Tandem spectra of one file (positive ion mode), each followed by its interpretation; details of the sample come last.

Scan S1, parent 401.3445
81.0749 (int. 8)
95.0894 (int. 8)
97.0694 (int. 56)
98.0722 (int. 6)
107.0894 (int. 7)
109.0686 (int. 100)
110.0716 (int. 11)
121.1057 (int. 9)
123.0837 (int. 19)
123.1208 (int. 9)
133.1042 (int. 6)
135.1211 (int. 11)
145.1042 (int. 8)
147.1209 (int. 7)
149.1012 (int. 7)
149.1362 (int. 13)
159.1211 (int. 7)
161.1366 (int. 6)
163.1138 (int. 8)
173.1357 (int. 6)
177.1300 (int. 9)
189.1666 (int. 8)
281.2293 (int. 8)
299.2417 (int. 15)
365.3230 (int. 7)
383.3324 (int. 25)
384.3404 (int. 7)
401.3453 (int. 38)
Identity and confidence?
Ion C27H45O2+, likely [M+H]+ of C27H44O2; structure open. Some main peaks are unassigned, so the spectrum may be mixed. Retention 490 s.

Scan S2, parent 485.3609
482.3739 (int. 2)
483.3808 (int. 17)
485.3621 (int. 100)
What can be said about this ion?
Composition C29H50NaO4+; not identified further. Another ion of the same compound would help confirm this. Retention 497 s.

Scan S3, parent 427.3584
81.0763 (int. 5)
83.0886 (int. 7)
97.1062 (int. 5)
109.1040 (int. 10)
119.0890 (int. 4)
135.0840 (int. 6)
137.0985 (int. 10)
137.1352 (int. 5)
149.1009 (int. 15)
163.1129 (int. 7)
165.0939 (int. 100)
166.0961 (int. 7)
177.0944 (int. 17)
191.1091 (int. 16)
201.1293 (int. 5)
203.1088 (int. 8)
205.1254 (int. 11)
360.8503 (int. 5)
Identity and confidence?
Ion C29H47O2+, likely [M+H]+ of C29H46O2; structure open. This scan alone may not settle the call. Retention 498 s.
Assigned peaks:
  m/z 137.0985 C9H13O+
  m/z 163.1129 C11H15O+
  m/z 165.0939 C10H13O2+
  m/z 191.1091 C12H15O2+
  m/z 201.1293 C14H17O+
  m/z 203.1088 C13H15O2+
  m/z 205.1254 C13H17O2+

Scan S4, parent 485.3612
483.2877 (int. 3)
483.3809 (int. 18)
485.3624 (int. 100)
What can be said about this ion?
Composition C29H50NaO4+; not identified further. Another ion of the same compound would help confirm this. Retention 498 s.

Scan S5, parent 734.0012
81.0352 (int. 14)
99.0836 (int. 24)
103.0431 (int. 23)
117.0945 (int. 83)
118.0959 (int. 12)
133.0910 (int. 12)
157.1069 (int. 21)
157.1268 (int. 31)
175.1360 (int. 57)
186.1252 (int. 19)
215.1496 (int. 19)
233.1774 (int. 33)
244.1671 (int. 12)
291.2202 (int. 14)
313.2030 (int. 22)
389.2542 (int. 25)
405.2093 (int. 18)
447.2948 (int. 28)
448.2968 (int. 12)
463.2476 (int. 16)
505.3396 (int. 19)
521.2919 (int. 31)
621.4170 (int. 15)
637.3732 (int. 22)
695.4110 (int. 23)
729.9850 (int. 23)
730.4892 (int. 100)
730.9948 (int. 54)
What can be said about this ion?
No formula scored well. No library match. Retention 501 s.

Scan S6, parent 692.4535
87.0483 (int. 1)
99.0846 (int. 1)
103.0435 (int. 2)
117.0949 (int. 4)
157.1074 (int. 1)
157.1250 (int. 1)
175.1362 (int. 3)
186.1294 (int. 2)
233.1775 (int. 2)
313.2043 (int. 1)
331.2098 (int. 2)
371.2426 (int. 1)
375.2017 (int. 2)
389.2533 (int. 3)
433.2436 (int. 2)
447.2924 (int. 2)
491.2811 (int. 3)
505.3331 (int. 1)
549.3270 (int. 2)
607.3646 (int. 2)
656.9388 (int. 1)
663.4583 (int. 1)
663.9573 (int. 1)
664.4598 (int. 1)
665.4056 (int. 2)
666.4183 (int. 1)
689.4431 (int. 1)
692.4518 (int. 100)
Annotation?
Mass differences fit CO to 664.4598. No formula scored well. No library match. Retention 501 s.

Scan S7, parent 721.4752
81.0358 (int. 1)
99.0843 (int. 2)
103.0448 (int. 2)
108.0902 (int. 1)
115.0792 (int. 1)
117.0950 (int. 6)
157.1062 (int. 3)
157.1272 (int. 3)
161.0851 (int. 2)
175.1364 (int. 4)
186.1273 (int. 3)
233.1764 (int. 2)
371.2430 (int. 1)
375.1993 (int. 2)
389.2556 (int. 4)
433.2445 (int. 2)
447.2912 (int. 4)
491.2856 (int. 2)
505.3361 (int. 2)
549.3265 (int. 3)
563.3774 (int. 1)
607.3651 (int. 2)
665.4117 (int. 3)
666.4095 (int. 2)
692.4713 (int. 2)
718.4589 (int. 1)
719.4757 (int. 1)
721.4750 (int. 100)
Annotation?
Mass differences fit C4H8 to 665.4117. No formula scored well. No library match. Retention 513 s.

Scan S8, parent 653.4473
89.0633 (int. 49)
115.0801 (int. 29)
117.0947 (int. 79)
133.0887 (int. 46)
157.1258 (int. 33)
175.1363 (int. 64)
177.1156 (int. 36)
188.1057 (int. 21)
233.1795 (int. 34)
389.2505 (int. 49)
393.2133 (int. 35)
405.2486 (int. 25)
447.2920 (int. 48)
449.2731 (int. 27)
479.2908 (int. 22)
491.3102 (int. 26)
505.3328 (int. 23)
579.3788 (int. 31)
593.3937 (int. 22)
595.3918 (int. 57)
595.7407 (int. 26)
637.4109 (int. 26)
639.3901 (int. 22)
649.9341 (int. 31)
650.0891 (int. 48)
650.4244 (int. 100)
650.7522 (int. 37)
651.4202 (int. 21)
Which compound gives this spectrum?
No formula scored well. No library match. Retention 522 s.

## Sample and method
Organism or sample type: Mus musculus
Mass spectrometer: impact
Preparation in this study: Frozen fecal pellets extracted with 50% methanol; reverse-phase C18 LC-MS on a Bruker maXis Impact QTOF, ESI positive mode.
Health: Chagas disease (infected)
Extract: 50% methanol
Material: feces
Latitude and longitude as deposited: 32.84 N, 117.26 W
Method: LC-MS C18 positive ESI, maXis Impact
Treatment: Trypanosoma cruzi infection (CL+Luc)
Infection phase: post
Time: day 24 post-infection
